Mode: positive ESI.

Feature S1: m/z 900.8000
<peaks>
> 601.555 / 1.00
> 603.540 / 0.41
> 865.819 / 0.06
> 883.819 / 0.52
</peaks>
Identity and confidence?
Best ion formula, uncertain: C57H106NO6+. Retention 1669 s.
Peaks:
  601.555: C40H73O3+

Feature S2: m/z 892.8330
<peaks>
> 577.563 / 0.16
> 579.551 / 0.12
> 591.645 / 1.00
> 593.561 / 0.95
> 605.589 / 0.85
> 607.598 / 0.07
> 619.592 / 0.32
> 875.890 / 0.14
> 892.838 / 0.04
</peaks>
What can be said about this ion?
Best ion formula, uncertain: C56H110NO6+. Retention 1758 s.
Peaks:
  591.645: C41H83O+
  605.589: C40H77O3+
  892.838: C56H110NO6+ precursor

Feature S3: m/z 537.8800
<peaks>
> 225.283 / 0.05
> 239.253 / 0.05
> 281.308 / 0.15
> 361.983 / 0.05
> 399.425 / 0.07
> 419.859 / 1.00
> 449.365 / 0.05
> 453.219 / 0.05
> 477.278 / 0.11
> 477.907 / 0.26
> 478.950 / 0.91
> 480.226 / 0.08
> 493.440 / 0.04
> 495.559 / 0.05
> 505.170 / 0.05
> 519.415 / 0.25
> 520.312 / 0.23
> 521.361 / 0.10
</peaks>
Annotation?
Likely inorganic or metal-containing ion. A better scan would help confirm this. Retention 1760 s.

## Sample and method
Mass spectrometer: LTQ Velos ETD
Method: LC-MS/MS lipidomics, positive mode
Run type: pooled QC
Study: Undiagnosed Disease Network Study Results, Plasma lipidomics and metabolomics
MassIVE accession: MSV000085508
